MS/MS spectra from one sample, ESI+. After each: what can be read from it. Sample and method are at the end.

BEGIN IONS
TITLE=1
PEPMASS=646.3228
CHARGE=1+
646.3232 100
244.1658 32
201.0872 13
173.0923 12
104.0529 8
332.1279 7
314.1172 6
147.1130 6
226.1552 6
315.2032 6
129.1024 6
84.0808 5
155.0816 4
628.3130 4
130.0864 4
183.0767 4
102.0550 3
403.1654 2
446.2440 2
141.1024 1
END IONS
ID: [M+H]+ of C27H47N7O9S; probably CSCCC(NC(=O)C(C)NC(=O)C(N)CCC(=O)O)C(=O)NC(C)C(=O)N1CCCC1C(=O)NC(CCCCN)C(=O)O or a near isomer. It comes off at 2.9 min.
Peaks:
  m/z 84.0808 C5H10N+
  m/z 102.0550 C4H8NO2+
  m/z 104.0529 C4H10NS+
  m/z 129.1024 C6H13N2O+
  m/z 130.0864 C6H12NO2+
  m/z 141.1024 C7H13N2O+
  m/z 147.1130 C6H15N2O2+
  m/z 155.0816 C7H11N2O2+
  m/z 173.0923 C7H13N2O3+
  m/z 183.0767 C8H11N2O3+
  m/z 226.1552 C11H20N3O2+
  m/z 244.1658 C11H22N3O3+
  m/z 315.2032 C14H27N4O4+
  m/z 628.3130 C27H46N7O8S+
  m/z 646.3232 C27H48N7O9S+ (precursor)
Structure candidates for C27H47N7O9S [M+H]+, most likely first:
  CSCCC(NC(=O)C(C)NC(=O)C(N)CCC(=O)O)C(=O)NC(C)C(=O)N1CCCC1C(=O)NC(CCCCN)C(=O)O: 74%
  something else: 26%

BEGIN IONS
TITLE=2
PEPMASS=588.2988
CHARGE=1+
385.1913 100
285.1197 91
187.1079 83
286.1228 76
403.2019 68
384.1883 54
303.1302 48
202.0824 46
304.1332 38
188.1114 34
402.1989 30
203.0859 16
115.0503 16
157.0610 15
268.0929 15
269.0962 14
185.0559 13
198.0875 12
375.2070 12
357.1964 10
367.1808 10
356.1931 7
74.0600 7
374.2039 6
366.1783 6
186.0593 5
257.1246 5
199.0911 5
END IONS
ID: C24H42N7O10+; most likely C24H41N7O10 as [M+H]+. No structure assigned. It comes off at 3.2 min.
Peaks:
  m/z 74.0600 C3H8NO+
  m/z 115.0503 C4H7N2O2+
  m/z 157.0610 C6H9N2O3+
  m/z 185.0559 C7H9N2O4+
  m/z 187.1079 C8H15N2O3+
  m/z 198.0875 C8H12N3O3+
  m/z 202.0824 C7H12N3O4+
  m/z 257.1246 C10H17N4O4+
  m/z 268.0929 C11H14N3O5+
  m/z 285.1197 C11H17N4O5+
  m/z 286.1228 C20H16NO+
  m/z 303.1302 C11H19N4O6+
  m/z 304.1332 C20H18NO2+
  m/z 356.1931 C15H26N5O5+
  m/z 374.2039 C15H28N5O6+
  m/z 384.1883 C16H26N5O6+
  m/z 402.1989 C16H28N5O7+

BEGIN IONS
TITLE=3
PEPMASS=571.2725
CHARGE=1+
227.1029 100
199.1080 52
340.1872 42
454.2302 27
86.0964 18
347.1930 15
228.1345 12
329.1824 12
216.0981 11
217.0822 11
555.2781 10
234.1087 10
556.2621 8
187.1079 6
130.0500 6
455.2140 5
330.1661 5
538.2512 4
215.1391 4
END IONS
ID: C24H39N6O10+; most likely C24H38N6O10 as [M+H]+. No structure assigned. This scan alone may not settle the call. It comes off at 3.1 min.
Peaks:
  m/z 86.0964 C5H12N+
  m/z 130.0500 C5H8NO3+
  m/z 187.1079 C8H15N2O3+
  m/z 199.1080 C9H15N2O3+
  m/z 215.1391 C10H19N2O3+
  m/z 216.0981 C8H14N3O4+
  m/z 228.1345 C10H18N3O3+
  m/z 234.1087 C8H16N3O5+
  m/z 329.1824 C14H25N4O5+
  m/z 330.1661 C14H24N3O6+
  m/z 340.1872 C16H26N3O5+
  m/z 347.1930 C14H27N4O6+
  m/z 454.2302 C20H32N5O7+
  m/z 455.2140 C20H31N4O8+

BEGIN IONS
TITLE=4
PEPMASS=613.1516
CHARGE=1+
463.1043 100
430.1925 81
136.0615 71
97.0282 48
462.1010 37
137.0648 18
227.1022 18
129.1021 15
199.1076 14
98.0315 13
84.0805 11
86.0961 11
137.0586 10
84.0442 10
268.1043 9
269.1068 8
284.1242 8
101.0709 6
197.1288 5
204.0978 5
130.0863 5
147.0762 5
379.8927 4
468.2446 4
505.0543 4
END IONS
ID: C20H26N10O11P+; most likely C20H25N10O11P as [M+H]+. No structure assigned. This scan alone may not settle the call. It comes off at 3.1 min.
Peaks:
  m/z 84.0442 C4H6NO+
  m/z 84.0805 C5H10N+
  m/z 86.0961 C5H12N+
  m/z 97.0282 C5H5O2+
  m/z 101.0709 C4H9N2O+
  m/z 129.1021 C6H13N2O+
  m/z 130.0863 C6H12NO2+
  m/z 136.0615 C5H6N5+
  m/z 147.0762 C5H11N2O3+
  m/z 197.1288 C10H17N2O2+
  m/z 204.0978 C7H14N3O4+
  m/z 284.1242 C12H18N3O5+
Structure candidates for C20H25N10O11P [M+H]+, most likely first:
  Nc1nc2c(ncn2C2OC(CO)C(OP(=O)(O)OCC3OC(n4cnc5c(N)ncnc54)C(O)C3O)C2O)c(=O)[nH]1: 12%
  Nc1nc2c(ncn2C2OC(CO)C(O)C2OP(=O)(O)OCC2OC(n3cnc4c(N)ncnc43)C(O)C2O)c(=O)[nH]1: 9%
  Nc1nc2c(ncn2C2OC(COP(=O)(O)OC3C(CO)OC(n4cnc5c(N)ncnc54)C3O)C(O)C2O)c(=O)[nH]1: 7%
  something else: 72%

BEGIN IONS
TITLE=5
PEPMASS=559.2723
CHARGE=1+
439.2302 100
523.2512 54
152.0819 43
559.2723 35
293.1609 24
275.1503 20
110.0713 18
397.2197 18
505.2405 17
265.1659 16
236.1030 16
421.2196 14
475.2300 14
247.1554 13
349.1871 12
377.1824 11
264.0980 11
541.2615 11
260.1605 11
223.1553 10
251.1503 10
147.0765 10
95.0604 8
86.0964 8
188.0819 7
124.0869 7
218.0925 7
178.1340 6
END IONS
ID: C23H39N6O10+; most likely C23H38N6O10 as [M+H]+. No structure assigned. It comes off at 2.8 min.
Peaks:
  m/z 86.0964 C5H12N+
  m/z 95.0604 C5H7N2+
  m/z 110.0713 C5H8N3+
  m/z 124.0869 C6H10N3+
  m/z 147.0765 C5H11N2O3+
  m/z 152.0819 C7H10N3O+
  m/z 178.1340 C10H16N3+
  m/z 188.0819 C10H10N3O+
  m/z 218.0925 C11H12N3O2+
  m/z 223.1553 C11H19N4O+
  m/z 236.1030 C11H14N3O3+
  m/z 247.1554 C13H19N4O+
  m/z 251.1503 C12H19N4O2+
  m/z 260.1605 C11H22N3O4+
  m/z 264.0980 C12H14N3O4+
  m/z 265.1659 C13H21N4O2+
  m/z 275.1503 C14H19N4O2+
  m/z 293.1609 C14H21N4O3+
  m/z 349.1871 C17H25N4O4+
  m/z 377.1824 C18H25N4O5+
  m/z 397.2197 C17H29N6O5+
  m/z 421.2196 C19H29N6O5+
  m/z 439.2302 C19H31N6O6+
  m/z 475.2300 C22H31N6O6+
  m/z 505.2405 C23H33N6O7+
  m/z 523.2512 C23H35N6O8+
  m/z 541.2615 C23H37N6O9+
  m/z 559.2723 C23H39N6O10+ (precursor)

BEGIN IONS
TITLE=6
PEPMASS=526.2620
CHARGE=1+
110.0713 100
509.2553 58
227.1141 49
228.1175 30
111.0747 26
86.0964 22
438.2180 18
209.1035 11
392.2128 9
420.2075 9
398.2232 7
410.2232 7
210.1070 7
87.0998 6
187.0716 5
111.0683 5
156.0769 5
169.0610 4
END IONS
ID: [M+H]+ of C22H35N7O8; a weak lead is CC(C)CC(NC(=O)CNC(=O)C(N)CCC(=O)O)C(=O)NC(Cc1cnc[nH]1)C(=O)NC(C)C(=O)O or something close to it. It comes off at 3.0 min.
Peaks:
  m/z 86.0964 C5H12N+
  m/z 110.0713 C5H8N3+
  m/z 156.0769 C6H10N3O2+
  m/z 169.0610 C7H9N2O3+
  m/z 187.0716 C7H11N2O4+
  m/z 209.1035 C9H13N4O2+
  m/z 227.1141 C9H15N4O3+
  m/z 392.2128 C15H30N5O7+
  m/z 398.2232 C14H32N5O8+
  m/z 410.2232 C15H32N5O8+
  m/z 420.2075 C16H30N5O8+
Structure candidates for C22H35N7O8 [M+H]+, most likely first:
  CC(C)CC(NC(=O)CNC(=O)C(N)CCC(=O)O)C(=O)NC(Cc1cnc[nH]1)C(=O)NC(C)C(=O)O: 11%
  something else: 89%

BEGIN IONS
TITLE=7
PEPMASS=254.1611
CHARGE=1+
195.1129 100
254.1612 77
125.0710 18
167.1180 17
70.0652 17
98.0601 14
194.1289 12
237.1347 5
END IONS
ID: [M+H]+ of C11H19N5O2; a weak lead is Verpacamide A, NC(N)=NCCCC1NC(=O)C2CCCN2C1=O or something close to it. Class: Carboxylic acids and derivatives. It comes off at 2.8 min.
Peaks:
  m/z 70.0652 C4H8N+
  m/z 98.0601 C5H8NO+
  m/z 125.0710 C6H9N2O+
  m/z 167.1180 C9H15N2O+
  m/z 194.1289 C10H16N3O+
  m/z 195.1129 C10H15N2O2+
  m/z 237.1347 C11H17N4O2+
  m/z 254.1612 C11H20N5O2+ (precursor)
Structure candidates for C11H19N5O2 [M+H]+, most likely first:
  Verpacamide A, NC(N)=NCCCC1NC(=O)C2CCCN2C1=O: 60%
  something else: 40%

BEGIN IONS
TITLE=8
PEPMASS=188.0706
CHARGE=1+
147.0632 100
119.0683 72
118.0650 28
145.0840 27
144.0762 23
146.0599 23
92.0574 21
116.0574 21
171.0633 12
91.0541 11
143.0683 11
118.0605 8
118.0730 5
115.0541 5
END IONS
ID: The ion is C11H10NO2+. Possibly formed in the source. Much of the strong signal is not assigned to this ion. It comes off at 2.9 min.

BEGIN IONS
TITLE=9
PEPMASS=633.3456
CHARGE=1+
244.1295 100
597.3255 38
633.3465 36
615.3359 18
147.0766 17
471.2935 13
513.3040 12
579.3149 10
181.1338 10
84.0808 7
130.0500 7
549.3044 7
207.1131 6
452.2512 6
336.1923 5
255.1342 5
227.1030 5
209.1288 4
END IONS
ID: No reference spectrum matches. Ranked ion formulas (unconfirmed): C27H49N6O11+, score 0.27. Precursor loses H2O to 615.3359, C6H10O5 to 471.2935. By mass alone: 147.0766 C5H11N2O3+, 130.0500 C5H8NO3+, 84.0808 C5H10N+. It comes off at 3.0 min.

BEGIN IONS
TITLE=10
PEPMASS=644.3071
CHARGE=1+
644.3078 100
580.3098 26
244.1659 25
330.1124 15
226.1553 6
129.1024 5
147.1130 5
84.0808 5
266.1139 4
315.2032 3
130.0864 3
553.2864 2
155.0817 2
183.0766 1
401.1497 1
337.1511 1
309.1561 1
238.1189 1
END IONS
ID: Best ion formula, uncertain: C27H46N7O9S+. It comes off at 3.1 min.
Peaks:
  m/z 84.0808 C5H10N+
  m/z 129.1024 C6H13N2O+
  m/z 130.0864 C6H12NO2+
  m/z 147.1130 C6H15N2O2+
  m/z 155.0817 C7H11N2O2+
  m/z 183.0766 C8H11N2O3+
  m/z 226.1553 C11H20N3O2+
  m/z 238.1189 C11H16N3O3+
  m/z 244.1659 C11H22N3O3+
  m/z 309.1561 C14H21N4O4+
  m/z 315.2032 C14H27N4O4+
  m/z 337.1511 C15H21N4O5+
  m/z 401.1497 C16H25N4O6S+
  m/z 553.2864 C26H41N4O9+
  m/z 580.3098 C26H42N7O8+
  m/z 644.3078 C27H46N7O9S+ (precursor)

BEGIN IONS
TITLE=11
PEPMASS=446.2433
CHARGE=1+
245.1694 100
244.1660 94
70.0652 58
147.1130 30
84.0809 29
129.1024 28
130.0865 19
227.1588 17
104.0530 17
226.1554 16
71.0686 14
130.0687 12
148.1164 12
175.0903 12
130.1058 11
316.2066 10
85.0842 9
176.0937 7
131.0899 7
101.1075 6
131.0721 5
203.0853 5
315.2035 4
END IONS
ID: C19H36N5O5S+; most likely C19H35N5O5S as [M+H]+. No structure assigned. It comes off at 3.2 min.
Peaks:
  m/z 70.0652 C4H8N+
  m/z 84.0809 C5H10N+
  m/z 101.1075 C5H13N2+
  m/z 104.0530 C4H10NS+
  m/z 129.1024 C6H13N2O+
  m/z 130.0687 C6H12NS+
  m/z 130.0865 C6H12NO2+
  m/z 147.1130 C6H15N2O2+
  m/z 175.0903 C7H15N2OS+
  m/z 176.0937 C8H10N5+
  m/z 226.1554 C11H20N3O2+
  m/z 244.1660 C11H22N3O3+
Structure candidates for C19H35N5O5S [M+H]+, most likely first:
  CSCCC(N)C(=O)NC(C)C(=O)N1CCCC1C(=O)NC(CCCCN)C(=O)O (in silico): 23%
  something else: 77%

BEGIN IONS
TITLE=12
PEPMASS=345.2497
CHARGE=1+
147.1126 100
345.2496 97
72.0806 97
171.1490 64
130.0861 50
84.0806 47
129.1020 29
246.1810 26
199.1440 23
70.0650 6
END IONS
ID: [M+H]+ of C16H32N4O4; a weak lead is valylvalyllysine, CC(C)C(N)C(=O)NC(C(=O)NC(CCCCN)C(=O)O)C(C)C or something close to it. It comes off at 2.9 min.
Peaks:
  m/z 70.0650 C4H8N+
  m/z 72.0806 C4H10N+
  m/z 84.0806 C5H10N+
  m/z 129.1020 C6H13N2O+
  m/z 130.0861 C6H12NO2+
  m/z 147.1126 C6H15N2O2+
  m/z 171.1490 C9H19N2O+
  m/z 199.1440 C10H19N2O2+
  m/z 246.1810 C11H24N3O3+
  m/z 345.2496 C16H33N4O4+ (precursor)
Structure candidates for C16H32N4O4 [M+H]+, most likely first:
  valylvalyllysine, CC(C)C(N)C(=O)NC(C(=O)NC(CCCCN)C(=O)O)C(C)C: 65%
  something else: 35%

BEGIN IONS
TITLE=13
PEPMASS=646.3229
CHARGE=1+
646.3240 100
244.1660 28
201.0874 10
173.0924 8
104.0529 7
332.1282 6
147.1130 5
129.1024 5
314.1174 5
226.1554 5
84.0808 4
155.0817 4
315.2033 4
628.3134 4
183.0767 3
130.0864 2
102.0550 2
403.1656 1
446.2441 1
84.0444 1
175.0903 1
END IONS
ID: [M+H]+ of C27H47N7O9S; probably CSCCC(NC(=O)C(C)NC(=O)C(N)CCC(=O)O)C(=O)NC(C)C(=O)N1CCCC1C(=O)NC(CCCCN)C(=O)O or a near isomer. Class: Polypeptides. It comes off at 3.0 min.
Peaks:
  m/z 84.0444 C4H6NO+
  m/z 84.0808 C5H10N+
  m/z 102.0550 C4H8NO2+
  m/z 104.0529 C4H10NS+
  m/z 129.1024 C6H13N2O+
  m/z 130.0864 C6H12NO2+
  m/z 147.1130 C6H15N2O2+
  m/z 155.0817 C7H11N2O2+
  m/z 173.0924 C7H13N2O3+
  m/z 175.0903 C7H15N2OS+
  m/z 183.0767 C8H11N2O3+
  m/z 226.1554 C11H20N3O2+
  m/z 244.1660 C11H22N3O3+
  m/z 315.2033 C14H27N4O4+
  m/z 628.3134 C27H46N7O8S+
  m/z 646.3240 C27H48N7O9S+ (precursor)
Structure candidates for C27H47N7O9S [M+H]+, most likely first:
  CSCCC(NC(=O)C(C)NC(=O)C(N)CCC(=O)O)C(=O)NC(C)C(=O)N1CCCC1C(=O)NC(CCCCN)C(=O)O: 74%
  something else: 26%

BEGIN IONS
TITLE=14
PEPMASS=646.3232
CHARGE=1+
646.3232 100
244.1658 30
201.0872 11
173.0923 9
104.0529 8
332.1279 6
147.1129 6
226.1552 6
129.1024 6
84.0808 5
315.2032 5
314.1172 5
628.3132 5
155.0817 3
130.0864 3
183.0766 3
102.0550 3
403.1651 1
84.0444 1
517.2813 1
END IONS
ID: [M+H]+ of C27H47N7O9S; probably CSCCC(NC(=O)C(C)NC(=O)C(N)CCC(=O)O)C(=O)NC(C)C(=O)N1CCCC1C(=O)NC(CCCCN)C(=O)O or a near isomer. It comes off at 3.1 min.
Peaks:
  m/z 84.0444 C4H6NO+
  m/z 84.0808 C5H10N+
  m/z 102.0550 C4H8NO2+
  m/z 104.0529 C4H10NS+
  m/z 129.1024 C6H13N2O+
  m/z 130.0864 C6H12NO2+
  m/z 147.1129 C6H15N2O2+
  m/z 155.0817 C7H11N2O2+
  m/z 173.0923 C7H13N2O3+
  m/z 183.0766 C8H11N2O3+
  m/z 226.1552 C11H20N3O2+
  m/z 244.1658 C11H22N3O3+
  m/z 315.2032 C14H27N4O4+
  m/z 403.1651 C16H27N4O6S+
  m/z 628.3132 C27H46N7O8S+
  m/z 646.3232 C27H48N7O9S+ (precursor)
Structure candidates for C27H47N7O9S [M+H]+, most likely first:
  CSCCC(NC(=O)C(C)NC(=O)C(N)CCC(=O)O)C(=O)NC(C)C(=O)N1CCCC1C(=O)NC(CCCCN)C(=O)O: 74%
  something else: 26%

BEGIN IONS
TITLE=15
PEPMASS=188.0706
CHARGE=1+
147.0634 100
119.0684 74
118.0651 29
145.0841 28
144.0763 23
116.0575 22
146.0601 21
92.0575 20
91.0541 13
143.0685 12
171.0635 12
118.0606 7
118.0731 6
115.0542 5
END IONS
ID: The ion is C11H10NO2+. Much of the strong signal is not assigned to this ion. It comes off at 2.9 min.

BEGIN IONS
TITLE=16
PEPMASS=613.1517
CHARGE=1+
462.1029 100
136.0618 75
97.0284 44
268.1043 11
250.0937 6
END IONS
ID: C20H26N10O11P+; most likely C20H25N10O11P as [M+H]+. No structure assigned. It comes off at 3.1 min.
Peaks:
  m/z 97.0284 C5H5O2+
  m/z 136.0618 C5H6N5+
  m/z 250.0937 C10H12N5O3+
Structure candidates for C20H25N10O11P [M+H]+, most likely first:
  Nc1nc2c(ncn2C2OC(CO)C(OP(=O)(O)OCC3OC(n4cnc5c(N)ncnc54)C(O)C3O)C2O)c(=O)[nH]1: 14%
  Nc1nc2c(ncn2C2OC(CO)C(O)C2OP(=O)(O)OCC2OC(n3cnc4c(N)ncnc43)C(O)C2O)c(=O)[nH]1: 10%
  Nc1nc2c(ncn2C2OC(COP(=O)(O)OC3C(CO)OC(n4cnc5c(N)ncnc54)C3O)C(O)C2O)c(=O)[nH]1: 8%
  something else: 68%

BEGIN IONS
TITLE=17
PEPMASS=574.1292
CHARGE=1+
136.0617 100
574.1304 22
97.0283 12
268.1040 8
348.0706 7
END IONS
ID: C19H25N7O12P+; most likely C19H24N7O12P as [M+H]+. No structure assigned. It comes off at 2.8 min.
Peaks:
  m/z 97.0283 C5H5O2+
  m/z 136.0617 C5H6N5+
  m/z 268.1040 C10H14N5O4+
  m/z 574.1304 C19H25N7O12P+ (precursor)
Structure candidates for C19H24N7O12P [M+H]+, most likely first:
  Nc1ncnc2c1ncn2C1OC(CO)C(OP(=O)(O)OCC2OC(n3ccc(=O)[nH]c3=O)C(O)C2O)C1O: 25%
  Uridylyladenosine, Nc1ncnc2c1ncn2C1OC(COP(=O)(O)OC2C(CO)OC(n3ccc(=O)[nH]c3=O)C2O)C(O)C1O: 17%
  something else: 58%

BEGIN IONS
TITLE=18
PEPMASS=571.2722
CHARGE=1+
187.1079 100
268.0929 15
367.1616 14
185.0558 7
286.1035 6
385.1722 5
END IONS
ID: C24H39N6O10+; most likely C24H38N6O10 as [M+H]+. No structure assigned. It comes off at 3.1 min.
Peaks:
  m/z 185.0558 C7H9N2O4+
  m/z 187.1079 C8H15N2O3+
  m/z 268.0929 C11H14N3O5+
  m/z 286.1035 C11H16N3O6+
  m/z 367.1616 C16H23N4O6+
  m/z 385.1722 C16H25N4O7+

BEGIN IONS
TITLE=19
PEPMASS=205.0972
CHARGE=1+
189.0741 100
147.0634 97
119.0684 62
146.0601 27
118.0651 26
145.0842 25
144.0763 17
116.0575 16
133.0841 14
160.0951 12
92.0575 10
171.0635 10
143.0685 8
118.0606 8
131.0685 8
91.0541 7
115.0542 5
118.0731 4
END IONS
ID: The ion is C11H13N2O2+. Much of the strong signal is not assigned to this ion. It comes off at 2.9 min.

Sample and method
Instrument: Orbitrap Fusion Lumos
Preparation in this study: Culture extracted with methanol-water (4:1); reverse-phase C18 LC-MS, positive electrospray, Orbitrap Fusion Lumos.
Run type: medium control
Extract: methanol-water (4:1)
Method: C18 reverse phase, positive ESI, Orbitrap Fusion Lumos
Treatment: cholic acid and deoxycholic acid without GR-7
Material: culture
Project: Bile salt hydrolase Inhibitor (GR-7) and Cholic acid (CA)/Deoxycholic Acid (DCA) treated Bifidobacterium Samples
